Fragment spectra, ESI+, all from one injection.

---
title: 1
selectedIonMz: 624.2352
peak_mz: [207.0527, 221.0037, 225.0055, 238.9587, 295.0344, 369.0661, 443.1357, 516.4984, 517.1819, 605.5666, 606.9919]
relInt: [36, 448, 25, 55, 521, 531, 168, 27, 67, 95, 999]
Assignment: Reads as siloxane background ion. This scan alone may not settle the call. tR 62.0 min.

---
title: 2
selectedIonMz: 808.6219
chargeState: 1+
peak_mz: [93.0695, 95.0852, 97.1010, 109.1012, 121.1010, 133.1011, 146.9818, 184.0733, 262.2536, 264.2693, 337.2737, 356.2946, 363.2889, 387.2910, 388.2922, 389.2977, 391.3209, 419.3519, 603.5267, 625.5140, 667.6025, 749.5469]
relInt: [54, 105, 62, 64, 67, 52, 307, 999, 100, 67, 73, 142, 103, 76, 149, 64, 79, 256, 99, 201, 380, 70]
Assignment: Best ion formula, uncertain: C47H87NO7P+. Class: Glycerophospholipids. tR 62.0 min.
Assigned peaks: 93.0695 C7H9+ | 95.0852 C7H11+ | 97.1010 C7H13+ | 109.1012 C8H13+ | 121.1010 C9H13+ | 133.1011 C10H13+ | 184.0733 C5H15NO4P+ | 262.2536 C18H32N+ | 264.2693 C18H34N+ | 337.2737 C21H37O3+ | 356.2946 C24H38NO+ | 363.2889 C23H39O3+ | 387.2910 C25H39O3+ | 391.3209 C25H43O3+ | 419.3519 C27H47O3+ | 667.6025 C45H79O3+ | 749.5469 C44H78O7P+ loss of C3H9N

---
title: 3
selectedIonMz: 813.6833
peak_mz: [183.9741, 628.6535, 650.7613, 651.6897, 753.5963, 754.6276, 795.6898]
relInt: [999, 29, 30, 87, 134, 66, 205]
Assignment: Best ion formula, uncertain: C47H94N2O6P+. This scan alone may not settle the call. tR 62.1 min.

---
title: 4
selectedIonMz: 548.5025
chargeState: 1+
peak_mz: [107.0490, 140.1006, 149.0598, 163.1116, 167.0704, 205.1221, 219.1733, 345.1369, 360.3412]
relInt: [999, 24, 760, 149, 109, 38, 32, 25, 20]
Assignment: Likely Irganox 1076, CCCCCCCCCCCCCCCCCCOC(=O)CCc1cc(C(C)(C)C)c(O)c(C(C)(C)C)c1 or a close isomer (C35H62O3, [M+NH4]+). Class: Fatty Acyls. tR 62.2 min.
Assigned peaks: 107.0490 C7H7O+ | 149.0598 C9H9O2+ | 163.1116 C11H15O+ | 167.0704 C9H11O3+
Ranked candidates for C35H62O3 [M+NH4]+: Irganox 1076, CCCCCCCCCCCCCCCCCCOC(=O)CCc1cc(C(C)(C)C)c(O)c(C(C)(C)C)c1 0.82 | other 0.18

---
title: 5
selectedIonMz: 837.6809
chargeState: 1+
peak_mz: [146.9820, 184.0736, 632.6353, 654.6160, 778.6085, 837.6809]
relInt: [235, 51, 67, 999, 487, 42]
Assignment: Probably SM 42:1;O2, C47H95N2O6P, as [M+Na]+. tR 62.2 min.
Assigned peaks: 146.9820 C2H5NaO4P+ | 632.6353 C42H82NO2+ | 778.6085 C44H86NNaO6P+ loss of C3H9N | 837.6809 precursor

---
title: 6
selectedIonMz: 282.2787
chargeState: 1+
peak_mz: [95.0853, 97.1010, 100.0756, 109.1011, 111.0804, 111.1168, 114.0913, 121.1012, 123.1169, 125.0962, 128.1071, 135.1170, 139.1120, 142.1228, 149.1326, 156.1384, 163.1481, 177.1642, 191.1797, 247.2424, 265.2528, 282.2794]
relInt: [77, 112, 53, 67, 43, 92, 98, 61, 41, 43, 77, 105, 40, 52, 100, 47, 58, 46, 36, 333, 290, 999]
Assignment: A weak lead: FA 18:1 amide, C18H35NO, [M+H]+. tR 62.2 min.
Assigned peaks: 95.0853 C7H11+ | 97.1010 C7H13+ | 100.0756 C5H10NO+ | 109.1011 C8H13+ | 111.0804 C7H11O+ | 111.1168 C8H15+ | 114.0913 C6H12NO+ | 121.1012 C9H13+ | 123.1169 C9H15+ | 125.0962 C8H13O+ | 128.1071 C7H14NO+ | 135.1170 C10H15+ | 139.1120 C9H15O+ | 142.1228 C8H16NO+ | 149.1326 C11H17+ | 156.1384 C9H18NO+ | 247.2424 C18H31+ loss of H2O + NH3 | 265.2528 C18H33O+ loss of NH3 | 282.2794 precursor

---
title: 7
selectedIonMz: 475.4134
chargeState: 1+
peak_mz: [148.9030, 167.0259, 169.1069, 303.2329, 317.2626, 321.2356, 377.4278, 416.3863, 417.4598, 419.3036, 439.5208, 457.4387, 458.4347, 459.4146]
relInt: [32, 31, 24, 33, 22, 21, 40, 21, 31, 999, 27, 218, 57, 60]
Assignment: Best ion formula, uncertain: C31H55O3+. This scan alone may not settle the call. Some main peaks are unassigned, so the spectrum may be mixed. tR 62.3 min.

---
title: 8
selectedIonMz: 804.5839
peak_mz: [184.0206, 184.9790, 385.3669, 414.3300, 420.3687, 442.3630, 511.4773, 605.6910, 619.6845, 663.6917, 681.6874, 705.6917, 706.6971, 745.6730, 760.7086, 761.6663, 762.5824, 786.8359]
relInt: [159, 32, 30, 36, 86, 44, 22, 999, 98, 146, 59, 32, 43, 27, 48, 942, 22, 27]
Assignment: Best ion formula, uncertain: C45H84NNaO7P+. This scan alone may not settle the call. Some main peaks are unassigned, so the spectrum may be mixed. tR 62.4 min.

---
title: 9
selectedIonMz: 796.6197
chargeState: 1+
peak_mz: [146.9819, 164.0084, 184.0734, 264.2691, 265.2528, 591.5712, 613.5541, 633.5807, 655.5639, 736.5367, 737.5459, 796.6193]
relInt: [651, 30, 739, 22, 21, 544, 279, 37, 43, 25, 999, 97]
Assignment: Best ion formula, uncertain: C44H88NNaO7P+. Class: Glycerophospholipids. tR 62.5 min.
Assigned peaks: 146.9819 C2H5NaO4P+ | 737.5459 C41H79NaO7P+ loss of C3H9N | 796.6193 precursor

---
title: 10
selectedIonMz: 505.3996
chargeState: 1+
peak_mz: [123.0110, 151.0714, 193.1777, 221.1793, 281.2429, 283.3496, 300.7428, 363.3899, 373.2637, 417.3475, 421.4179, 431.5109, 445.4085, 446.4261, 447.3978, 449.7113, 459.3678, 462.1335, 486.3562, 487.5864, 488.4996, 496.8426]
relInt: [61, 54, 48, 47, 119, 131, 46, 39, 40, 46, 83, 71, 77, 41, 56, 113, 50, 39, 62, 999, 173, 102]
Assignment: Best ion formula, uncertain: C30H53N2O4+. This scan alone may not settle the call. tR 62.6 min.

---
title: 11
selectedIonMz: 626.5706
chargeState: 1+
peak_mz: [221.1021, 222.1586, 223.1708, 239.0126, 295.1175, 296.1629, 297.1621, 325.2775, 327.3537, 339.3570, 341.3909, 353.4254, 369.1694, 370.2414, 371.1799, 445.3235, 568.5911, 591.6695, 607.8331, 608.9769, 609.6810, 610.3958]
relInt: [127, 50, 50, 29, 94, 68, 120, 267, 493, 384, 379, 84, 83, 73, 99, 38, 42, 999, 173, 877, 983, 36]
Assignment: Best ion formula, uncertain: C38H76NO5+. This scan alone may not settle the call. Some main peaks are unassigned, so the spectrum may be mixed. tR 62.7 min.

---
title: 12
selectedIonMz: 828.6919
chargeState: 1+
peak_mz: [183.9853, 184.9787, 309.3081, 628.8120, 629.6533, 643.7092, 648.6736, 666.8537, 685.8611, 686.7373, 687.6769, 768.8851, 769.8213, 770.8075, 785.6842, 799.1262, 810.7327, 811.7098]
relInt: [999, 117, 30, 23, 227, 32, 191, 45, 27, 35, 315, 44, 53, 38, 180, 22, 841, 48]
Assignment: Best ion formula, uncertain: C48H94NO9+. This scan alone may not settle the call. tR 62.7 min.

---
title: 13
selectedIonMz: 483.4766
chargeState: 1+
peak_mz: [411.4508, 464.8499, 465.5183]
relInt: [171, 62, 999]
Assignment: Best ion formula, uncertain: C31H63O3+. This ion alone may not settle the call. Some main peaks are unassigned, so the spectrum may be mixed. tR 62.8 min.

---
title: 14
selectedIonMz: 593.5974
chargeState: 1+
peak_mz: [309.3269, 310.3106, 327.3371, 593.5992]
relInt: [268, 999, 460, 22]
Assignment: Likely CCCCCCCCCCCCCCCCCC(=O)NCCNC(=O)CCCCCCCCCCCCCCCCC or a close isomer (C38H76N2O2, [M+H]+). Class: Fatty Acyls. tR 62.8 min.
Assigned peaks: 309.3269 C20H41N2+ | 310.3106 C20H40NO+ | 327.3371 C20H43N2O+ | 593.5992 precursor
Ranked candidates for C38H76N2O2 [M+H]+: CCCCCCCCCCCCCCCCCC(=O)NCCNC(=O)CCCCCCCCCCCCCCCCC 0.75 | other 0.25

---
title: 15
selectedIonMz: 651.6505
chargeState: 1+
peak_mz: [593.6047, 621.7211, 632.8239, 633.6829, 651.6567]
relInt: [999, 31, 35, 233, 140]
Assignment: Reads as inorganic or metal-containing ion. tR 62.8 min.

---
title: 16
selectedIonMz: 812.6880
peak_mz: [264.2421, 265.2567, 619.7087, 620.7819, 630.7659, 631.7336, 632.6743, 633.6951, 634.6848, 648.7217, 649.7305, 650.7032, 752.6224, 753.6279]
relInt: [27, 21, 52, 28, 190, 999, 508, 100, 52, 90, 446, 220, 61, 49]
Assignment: Best ion formula, uncertain: C48H95NO6P+. This ion alone may not settle the call. tR 62.8 min.

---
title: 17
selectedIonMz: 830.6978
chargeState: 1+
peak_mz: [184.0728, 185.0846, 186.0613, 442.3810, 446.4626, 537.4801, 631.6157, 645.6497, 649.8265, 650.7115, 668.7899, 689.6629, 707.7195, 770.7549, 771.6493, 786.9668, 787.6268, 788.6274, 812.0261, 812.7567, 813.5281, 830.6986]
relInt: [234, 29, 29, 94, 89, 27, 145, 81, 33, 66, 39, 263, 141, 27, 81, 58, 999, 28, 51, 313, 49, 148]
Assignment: Best ion formula, uncertain: C48H97NO7P+. Some main peaks are unassigned, so the spectrum may be mixed. tR 62.8 min.

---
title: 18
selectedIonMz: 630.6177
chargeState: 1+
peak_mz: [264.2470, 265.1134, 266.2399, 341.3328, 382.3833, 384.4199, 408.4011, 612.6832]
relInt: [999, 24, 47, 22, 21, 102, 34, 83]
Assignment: Best ion formula, uncertain: C42H80NO2+. This scan alone may not settle the call. tR 63.0 min.

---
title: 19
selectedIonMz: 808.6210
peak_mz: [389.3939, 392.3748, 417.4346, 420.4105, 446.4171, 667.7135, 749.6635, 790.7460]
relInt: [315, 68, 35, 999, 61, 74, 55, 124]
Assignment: Ion formula C47H87NO7P+; adduct and structure open. This scan alone may not settle the call. Some main peaks are unassigned, so the spectrum may be mixed. tR 63.1 min.

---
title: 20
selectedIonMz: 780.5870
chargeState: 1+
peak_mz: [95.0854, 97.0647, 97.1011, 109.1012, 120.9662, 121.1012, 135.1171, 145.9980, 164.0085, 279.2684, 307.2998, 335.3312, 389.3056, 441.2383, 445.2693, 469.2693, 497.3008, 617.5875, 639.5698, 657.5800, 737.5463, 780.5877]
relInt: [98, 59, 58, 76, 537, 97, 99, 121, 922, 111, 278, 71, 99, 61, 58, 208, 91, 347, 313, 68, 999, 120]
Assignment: Neutral losses: C2H8NO4P to 639.5698. Fragments with one fitting formula: 135.1171 C10H15+, 121.1012 C9H13+, 109.1012 C8H13+, 97.1011 C7H13+, 97.0647 C6H9O+, 95.0854 C7H11+. tR 63.2 min.

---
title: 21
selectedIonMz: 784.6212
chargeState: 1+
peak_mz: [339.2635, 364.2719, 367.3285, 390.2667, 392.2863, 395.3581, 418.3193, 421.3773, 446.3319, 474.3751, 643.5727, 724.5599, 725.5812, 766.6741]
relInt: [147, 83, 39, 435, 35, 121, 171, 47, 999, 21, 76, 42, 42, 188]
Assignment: Best ion formula, uncertain: C45H87NO7P+. Some main peaks are unassigned, so the spectrum may be mixed. tR 63.2 min.

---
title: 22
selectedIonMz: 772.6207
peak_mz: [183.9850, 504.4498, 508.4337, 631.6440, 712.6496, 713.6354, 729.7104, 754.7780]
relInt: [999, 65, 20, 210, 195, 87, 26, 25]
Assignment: Best ion formula, uncertain: C44H87NO7P+. This scan alone may not settle the call. Some main peaks are unassigned, so the spectrum may be mixed. tR 63.3 min.

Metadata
Species: Homo sapiens
Mass spectrometer: LTQ Orbitrap Velos
Preparation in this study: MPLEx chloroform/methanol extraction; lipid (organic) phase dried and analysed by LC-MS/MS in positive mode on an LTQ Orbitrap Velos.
Sample: time: 3 hours; method: lipidomics, positive mode; material: Calu-3 2B4 cells; treatment: mock infection
Data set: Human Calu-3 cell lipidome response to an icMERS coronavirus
